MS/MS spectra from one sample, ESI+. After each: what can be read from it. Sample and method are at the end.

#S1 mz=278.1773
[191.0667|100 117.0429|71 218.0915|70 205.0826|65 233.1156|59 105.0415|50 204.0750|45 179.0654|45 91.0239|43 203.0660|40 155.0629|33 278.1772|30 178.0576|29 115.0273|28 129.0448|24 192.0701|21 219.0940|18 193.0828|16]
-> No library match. Formula: undetermined. RT = 7.0 min

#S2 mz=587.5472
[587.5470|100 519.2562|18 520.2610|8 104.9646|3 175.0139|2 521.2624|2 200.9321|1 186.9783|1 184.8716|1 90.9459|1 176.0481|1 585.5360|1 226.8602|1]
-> Reads as inorganic or metal-containing ion. This scan alone may not settle the call. (p = 0.78). RT = 7.0 min

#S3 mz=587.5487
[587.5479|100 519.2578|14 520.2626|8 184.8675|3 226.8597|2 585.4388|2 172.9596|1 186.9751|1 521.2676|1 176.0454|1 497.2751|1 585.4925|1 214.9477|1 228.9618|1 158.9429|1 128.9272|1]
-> Reads as inorganic or metal-containing ion. This scan alone may not settle the call. (p = 0.78). RT = 7.1 min

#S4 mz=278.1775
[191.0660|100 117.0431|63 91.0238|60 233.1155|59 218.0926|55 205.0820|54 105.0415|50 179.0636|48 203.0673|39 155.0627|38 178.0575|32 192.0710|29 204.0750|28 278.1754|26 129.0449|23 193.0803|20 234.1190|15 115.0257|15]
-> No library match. Formula: undetermined. RT = 7.1 min

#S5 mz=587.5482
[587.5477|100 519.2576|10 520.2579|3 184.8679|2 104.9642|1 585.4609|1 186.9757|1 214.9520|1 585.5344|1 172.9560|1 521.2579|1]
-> Reads as inorganic or metal-containing ion. This scan alone may not settle the call. (p = 0.78). RT = 7.1 min

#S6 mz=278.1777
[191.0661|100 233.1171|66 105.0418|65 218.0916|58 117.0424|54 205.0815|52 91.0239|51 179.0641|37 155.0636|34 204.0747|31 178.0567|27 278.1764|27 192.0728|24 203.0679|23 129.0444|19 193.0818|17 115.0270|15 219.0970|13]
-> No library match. Formula: undetermined. RT = 7.6 min

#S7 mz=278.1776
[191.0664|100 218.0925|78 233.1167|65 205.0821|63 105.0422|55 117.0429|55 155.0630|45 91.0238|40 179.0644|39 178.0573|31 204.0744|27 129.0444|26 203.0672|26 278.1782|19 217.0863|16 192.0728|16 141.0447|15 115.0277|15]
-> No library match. Formula: undetermined. RT = 7.7 min

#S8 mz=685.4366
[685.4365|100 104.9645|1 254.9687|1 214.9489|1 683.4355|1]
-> Ion formula probably C42H63NaO4P+. This ion alone may not settle the call. RT = 8.1 min

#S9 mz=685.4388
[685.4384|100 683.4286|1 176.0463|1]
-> Ion formula probably C42H63NaO4P+. This ion alone may not settle the call. RT = 8.1 min

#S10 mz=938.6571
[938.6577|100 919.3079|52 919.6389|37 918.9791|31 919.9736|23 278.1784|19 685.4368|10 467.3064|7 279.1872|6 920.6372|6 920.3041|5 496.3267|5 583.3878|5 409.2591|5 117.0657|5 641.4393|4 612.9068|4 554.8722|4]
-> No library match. Formula: undetermined. Small ions: 117.0657 C4H9N2O2+. RT = 8.2 min

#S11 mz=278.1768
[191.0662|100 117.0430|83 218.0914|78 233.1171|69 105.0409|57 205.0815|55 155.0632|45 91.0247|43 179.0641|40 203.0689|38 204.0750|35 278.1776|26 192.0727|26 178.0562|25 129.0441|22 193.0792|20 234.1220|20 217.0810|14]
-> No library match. Formula: undetermined. Neutral losses: C2H7N to 233.1171. RT = 8.5 min

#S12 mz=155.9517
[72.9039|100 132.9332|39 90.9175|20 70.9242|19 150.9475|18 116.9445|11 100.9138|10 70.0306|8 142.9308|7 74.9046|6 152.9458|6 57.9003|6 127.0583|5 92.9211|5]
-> Reads as inorganic or metal-containing ion. (p = 0.80). RT = 9.4 min

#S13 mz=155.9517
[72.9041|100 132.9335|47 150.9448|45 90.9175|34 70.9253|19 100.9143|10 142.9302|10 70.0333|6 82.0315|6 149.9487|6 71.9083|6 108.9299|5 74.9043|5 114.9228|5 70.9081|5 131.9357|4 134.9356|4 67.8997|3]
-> Reads as inorganic or metal-containing ion. (p = 0.80). RT = 9.5 min

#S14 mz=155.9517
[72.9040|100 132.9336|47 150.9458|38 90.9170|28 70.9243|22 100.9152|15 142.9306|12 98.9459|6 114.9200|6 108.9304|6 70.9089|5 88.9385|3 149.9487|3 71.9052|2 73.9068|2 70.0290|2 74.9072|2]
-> Reads as inorganic or metal-containing ion. (p = 0.80). RT = 9.5 min

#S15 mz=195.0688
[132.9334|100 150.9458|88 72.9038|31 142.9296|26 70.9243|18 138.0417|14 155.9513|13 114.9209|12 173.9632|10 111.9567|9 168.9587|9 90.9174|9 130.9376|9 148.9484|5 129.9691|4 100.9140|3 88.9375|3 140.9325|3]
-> Reads as inorganic or metal-containing ion. (p = 0.80). RT = 9.5 min

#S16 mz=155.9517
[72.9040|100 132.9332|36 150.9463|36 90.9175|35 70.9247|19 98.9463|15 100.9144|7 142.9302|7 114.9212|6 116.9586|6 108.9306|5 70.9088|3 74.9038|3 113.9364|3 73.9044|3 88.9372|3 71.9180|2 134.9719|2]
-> Reads as inorganic or metal-containing ion. (p = 0.80). RT = 9.6 min

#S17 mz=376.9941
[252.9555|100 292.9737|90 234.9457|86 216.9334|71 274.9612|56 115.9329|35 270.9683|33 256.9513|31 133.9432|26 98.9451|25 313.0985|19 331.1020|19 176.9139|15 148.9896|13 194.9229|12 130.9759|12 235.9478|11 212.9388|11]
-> Reads as inorganic or metal-containing ion. (p = 0.80). RT = 9.6 min

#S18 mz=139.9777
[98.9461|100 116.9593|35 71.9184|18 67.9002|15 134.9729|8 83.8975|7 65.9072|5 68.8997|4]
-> Reads as inorganic or metal-containing ion. (p = 0.80). RT = 9.7 min

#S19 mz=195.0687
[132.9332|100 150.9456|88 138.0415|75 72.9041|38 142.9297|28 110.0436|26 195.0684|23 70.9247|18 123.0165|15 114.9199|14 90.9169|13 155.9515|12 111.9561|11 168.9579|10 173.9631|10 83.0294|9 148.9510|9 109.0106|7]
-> Reads as inorganic or metal-containing ion. (p = 0.80). RT = 9.7 min

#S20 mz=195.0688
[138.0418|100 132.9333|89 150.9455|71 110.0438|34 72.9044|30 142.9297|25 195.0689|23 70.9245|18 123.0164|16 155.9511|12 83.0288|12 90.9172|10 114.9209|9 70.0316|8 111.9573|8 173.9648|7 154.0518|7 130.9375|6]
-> Reads as inorganic or metal-containing ion. (p = 0.80). RT = 9.7 min

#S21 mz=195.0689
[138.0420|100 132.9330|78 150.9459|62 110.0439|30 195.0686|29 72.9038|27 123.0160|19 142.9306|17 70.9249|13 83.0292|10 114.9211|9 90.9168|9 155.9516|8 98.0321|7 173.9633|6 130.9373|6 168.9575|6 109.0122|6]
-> Reads as inorganic or metal-containing ion. (p = 0.80). RT = 9.8 min

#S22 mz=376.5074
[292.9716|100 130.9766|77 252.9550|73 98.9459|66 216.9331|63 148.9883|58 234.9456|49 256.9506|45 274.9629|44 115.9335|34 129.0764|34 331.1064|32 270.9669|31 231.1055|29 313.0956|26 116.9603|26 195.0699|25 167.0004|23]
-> Reads as inorganic or metal-containing ion. (p = 0.80). RT = 9.8 min

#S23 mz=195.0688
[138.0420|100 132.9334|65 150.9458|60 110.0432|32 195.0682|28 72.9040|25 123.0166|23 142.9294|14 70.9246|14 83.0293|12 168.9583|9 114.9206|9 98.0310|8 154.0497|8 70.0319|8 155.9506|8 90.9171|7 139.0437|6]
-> Reads as inorganic or metal-containing ion. (p = 0.80). RT = 9.8 min

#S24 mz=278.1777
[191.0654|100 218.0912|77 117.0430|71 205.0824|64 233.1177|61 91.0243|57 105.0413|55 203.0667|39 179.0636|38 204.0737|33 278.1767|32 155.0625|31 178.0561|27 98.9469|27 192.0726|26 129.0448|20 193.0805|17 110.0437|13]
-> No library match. Formula: undetermined. RT = 9.8 min

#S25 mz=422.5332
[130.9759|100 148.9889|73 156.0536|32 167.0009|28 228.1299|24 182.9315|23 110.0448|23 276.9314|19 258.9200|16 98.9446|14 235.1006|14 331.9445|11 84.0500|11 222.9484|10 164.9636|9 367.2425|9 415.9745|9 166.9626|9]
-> Reads as inorganic or metal-containing ion. This scan alone may not settle the call. (p = 0.78). RT = 9.8 min

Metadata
Instrument: impact HD
Run type: pooled QC
Project: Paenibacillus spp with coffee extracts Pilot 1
